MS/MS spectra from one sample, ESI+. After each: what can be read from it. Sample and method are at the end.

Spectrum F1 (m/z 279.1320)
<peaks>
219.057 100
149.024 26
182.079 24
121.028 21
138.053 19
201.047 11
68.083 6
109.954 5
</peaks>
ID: Ion formula C12H20N2NaO4+; adduct and structure open. This scan alone may not settle the call. RT = 203 s

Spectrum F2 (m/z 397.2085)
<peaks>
70.065 100 <C4H8N+>
229.155 17 <C11H21N2O3+>
183.150 14
205.745 5
177.472 5
</peaks>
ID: C18H29N4O6+; most likely C18H28N4O6 as [M+H]+. No structure assigned. Estimated probability 0.78. RT = 214 s

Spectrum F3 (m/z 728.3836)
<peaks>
558.287 100 <C23H40N7O9+>
169.136 96
197.131 44 <C15H17+>
326.177 36 <C23H22N2+•>
441.206 35
118.088 16
344.152 13 <C8H22N7O8+>
496.285 11 <C21H42N3O10+>
362.161 11 <C20H20N5O2+>
229.122 9 <C15H17O2+>
367.241 9
227.069 8 <C14H11O3+>
143.120 8
468.287 6
233.117 6 <C14H17O3+>
383.200 5 <C27H27O2+>
298.143 5
280.137 5
86.097 5 <C5H12N+>
268.169 4 <C18H22NO+>
728.391 4
298.178 4 <C15H20N7+>
</peaks>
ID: Ion formula probably C32H54N7O12+. Estimated probability 0.59. RT = 238 s

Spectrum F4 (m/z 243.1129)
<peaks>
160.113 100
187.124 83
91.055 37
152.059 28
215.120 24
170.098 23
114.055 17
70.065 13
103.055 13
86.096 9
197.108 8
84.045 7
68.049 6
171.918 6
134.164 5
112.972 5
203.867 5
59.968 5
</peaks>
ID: Ion formula C14H15N2O2+; adduct and structure open. This scan alone may not settle the call. RT = 256 s

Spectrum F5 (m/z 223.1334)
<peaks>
57.070 100 <C4H9+>
81.070 26 <C6H9+>
223.135 17 <C13H19O3+ (precursor)>
177.129 14
97.065 12 <C6H9O+>
68.997 11 <C3HO2+>
69.070 9 <C5H9+>
149.061 8
159.118 8
135.045 7
119.086 5
93.070 5 <C7H9+>
107.086 4 <C8H11+>
79.055 4 <C6H7+>
205.124 4
121.066 3
105.070 3
149.133 3
144.094 2
109.066 2
55.055 2
</peaks>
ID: C13H19O3+; most likely C13H18O3 as [M+H]+. No structure assigned. Estimated probability 0.87. RT = 476 s

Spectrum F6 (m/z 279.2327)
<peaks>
219.057 100
95.085 85 <C7H11+>
81.070 84 <C6H9+>
67.054 50 <C5H7+>
109.101 35 <C8H13+>
93.070 16 <C7H9+>
121.101 16 <C9H13+>
149.023 15
79.054 13 <C6H7+>
107.085 11 <C8H11+>
69.070 10 <C5H9+>
123.117 9 <C9H15+>
97.101 6 <C7H13+>
83.086 6 <C6H11+>
135.117 6 <C10H15+>
173.051 5
248.893 5
57.935 5
97.065 5 <C6H9O+>
113.869 5
111.082 4
219.078 4
</peaks>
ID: Ion formula C18H31O2+; adduct and structure open. Estimated probability 1.00. RT = 478 s

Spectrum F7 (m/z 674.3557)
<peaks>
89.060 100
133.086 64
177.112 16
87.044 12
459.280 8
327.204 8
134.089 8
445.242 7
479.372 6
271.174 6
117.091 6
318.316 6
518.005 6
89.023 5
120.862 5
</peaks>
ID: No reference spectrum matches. No formula scored well. Low-mass fragments fit 133.086 C6H13O3+, 117.091 C6H13O2+, 89.060 C4H9O2+, 87.044 C4H7O2+. RT = 614 s

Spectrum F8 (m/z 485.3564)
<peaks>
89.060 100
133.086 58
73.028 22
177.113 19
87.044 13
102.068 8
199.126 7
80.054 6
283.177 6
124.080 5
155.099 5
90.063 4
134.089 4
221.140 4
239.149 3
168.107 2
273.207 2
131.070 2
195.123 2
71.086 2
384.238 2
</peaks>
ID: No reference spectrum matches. No formula scored well. Low-mass fragments fit 133.086 C6H13O3+, 89.060 C4H9O2+, 87.044 C4H7O2+, 73.028 C3H5O2+. RT = 635 s

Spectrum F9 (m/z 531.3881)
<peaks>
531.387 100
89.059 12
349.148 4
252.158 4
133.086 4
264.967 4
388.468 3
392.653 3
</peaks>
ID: Ion formula C27H56NaO8+; adduct and structure open. This ion alone may not settle the call. RT = 654 s

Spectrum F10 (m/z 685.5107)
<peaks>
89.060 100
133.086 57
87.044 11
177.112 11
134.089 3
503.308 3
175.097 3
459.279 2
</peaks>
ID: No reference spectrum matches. Candidate ion formulas, none certain: C35H73O12+ (77% of fragment height). If right, neutral C35H72O12, [M+H]+. If C35H73O12+: main product ions: 177.112 C8H17O4+, 133.086 C6H13O3+, 89.060 C4H9O2+, 87.044 C4H7O2+. RT = 663 s

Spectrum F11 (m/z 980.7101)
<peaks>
133.086 100 <C6H13O3+>
177.112 25 <C8H17O4+>
767.464 24 <C34H71O18+>
980.711 23 <C48H102NO18+ (precursor)>
175.097 11 <C8H15O4+>
221.140 9
131.071 7 <C6H11O3+>
811.577 7
812.575 7
810.557 5
501.139 4
117.091 4 <C6H13O2+>
490.081 4
828.335 4
481.541 4
164.967 3
110.970 3
</peaks>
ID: C48H102NO18+; most likely C48H98O18 as [M+NH4]+. No structure assigned. Estimated probability 0.77. RT = 676 s.
Candidates for C48H98O18 [M+NH4]+, with the chance of each: CCCCCCCCCCCCCCOCCOCCOCCOCCOCCOCCOCCOCCOCCOCCOCCOCCOCCOCCOCCOCCOCCO (0.48) | other (0.52)

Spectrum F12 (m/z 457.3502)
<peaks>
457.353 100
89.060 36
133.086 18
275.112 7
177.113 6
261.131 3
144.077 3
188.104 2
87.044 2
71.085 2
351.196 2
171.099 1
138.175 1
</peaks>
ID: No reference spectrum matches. No formula scored well. Low-mass fragments fit 144.077 C5H10N3O2+, 133.086 C6H13O3+, 89.060 C4H9O2+, 87.044 C4H7O2+, 71.085 C5H11+. RT = 677 s

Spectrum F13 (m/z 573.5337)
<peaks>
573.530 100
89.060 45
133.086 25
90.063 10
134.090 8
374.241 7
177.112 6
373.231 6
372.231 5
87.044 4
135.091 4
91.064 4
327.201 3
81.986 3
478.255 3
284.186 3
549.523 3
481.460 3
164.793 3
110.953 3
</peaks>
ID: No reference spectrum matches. No formula scored well. Low-mass fragments fit 133.086 C6H13O3+, 89.060 C4H9O2+, 87.044 C4H7O2+. RT = 763 s

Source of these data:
Species: Amycolatopsis japonicum
Acquired on: Orbitrap ID-X
Preparation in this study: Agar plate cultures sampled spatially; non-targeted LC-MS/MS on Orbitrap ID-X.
Run details: setting: agar plate
Data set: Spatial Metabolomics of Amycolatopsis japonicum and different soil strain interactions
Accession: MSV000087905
